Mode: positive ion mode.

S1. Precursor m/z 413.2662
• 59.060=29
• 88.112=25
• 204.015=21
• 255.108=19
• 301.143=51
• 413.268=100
The ion is C24H38NaO4+. A better scan would help confirm this. The spectrum may be mixed. tR 4.5 min. CE 30.

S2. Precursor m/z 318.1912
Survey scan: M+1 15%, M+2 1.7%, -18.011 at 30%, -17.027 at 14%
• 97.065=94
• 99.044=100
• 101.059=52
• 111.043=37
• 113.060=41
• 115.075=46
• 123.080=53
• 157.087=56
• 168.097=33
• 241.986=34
Ion formula probably C15H28NO6+. tR 4.6 min. CE 30.
Fragment ions: 123.080: C8H11O+ | 115.075: C6H11O2+ | 113.060: C6H9O2+ | 111.043: C6H7O2+ | 101.059: C5H9O2+ | 99.044: C5H7O2+ | 97.065: C6H9O+

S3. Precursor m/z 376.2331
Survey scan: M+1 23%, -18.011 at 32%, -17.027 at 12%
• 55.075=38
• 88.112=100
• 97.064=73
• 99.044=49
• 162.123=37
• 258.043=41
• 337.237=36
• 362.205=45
Ion formula probably C18H34NO7+. A better scan would help confirm this. tR 4.6 min. CE 30.
Fragment ions: 99.044: C5H7O2+ | 97.064: C6H9O+ | 88.112: C5H14N+

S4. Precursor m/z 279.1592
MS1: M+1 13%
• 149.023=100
Tentatively Dibutyl phthalate, CCCCOC(=O)c1ccccc1C(=O)OCCCC or a related isomer (C16H22O4, [M+H]+). Class: Benzene and substituted derivatives. tR 4.6 min. CE 30.
Ranked candidates for C16H22O4 [M+H]+: Dibutyl phthalate, CCCCOC(=O)c1ccccc1C(=O)OCCCC 55% | Diisobutyl phthalate, CC(C)COC(=O)c1ccccc1C(=O)OCC(C)C 11% | none of these 34%
Fragment ions: 149.023: C8H5O3+

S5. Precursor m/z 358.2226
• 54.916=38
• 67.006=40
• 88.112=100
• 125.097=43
Ion formula probably C18H32NO6+. A better scan would help confirm this. The spectrum may be mixed. tR 4.5 min. CE 30.
Fragment ions: 88.112: C5H14N+ | 67.006: C3HNO+•

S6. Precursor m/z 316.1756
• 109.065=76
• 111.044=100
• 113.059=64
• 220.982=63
Ion formula probably C15H26NO6+. The spectrum may be mixed. tR 4.5 min. CE 30.
Fragment ions: 113.059: C6H9O2+ | 111.044: C6H7O2+ | 109.065: C7H9O+

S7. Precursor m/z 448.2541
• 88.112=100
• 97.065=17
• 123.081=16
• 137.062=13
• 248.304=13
Fragments with one fitting formula: 123.081 C8H11O+, 97.065 C6H9O+, 88.112 C5H14N+. Formula: undetermined. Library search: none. The spectrum may be mixed. tR 4.5 min. CE 30.

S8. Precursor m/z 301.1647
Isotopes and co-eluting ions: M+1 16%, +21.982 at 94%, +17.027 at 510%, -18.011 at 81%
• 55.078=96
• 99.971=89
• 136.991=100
Ion formula probably C15H25O6+. This ion alone may not settle the call. Much of the strong signal is not assigned to this ion. tR 4.5 min. CE 30.

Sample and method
Sample origin: Caenorhabditis elegans
Mass spectrometer: Thermo Orbitrap ID-X Tribrid
Medium: NGM plates with OP50, 51 mM NaCl
Genotype: osm-8(dr170) mutant
Time: day 1 adult
Material: whole worms (day 1 adults)
Method: positive mode lipidomics, C18
Sample: sample source: C.Elegans tissue
Data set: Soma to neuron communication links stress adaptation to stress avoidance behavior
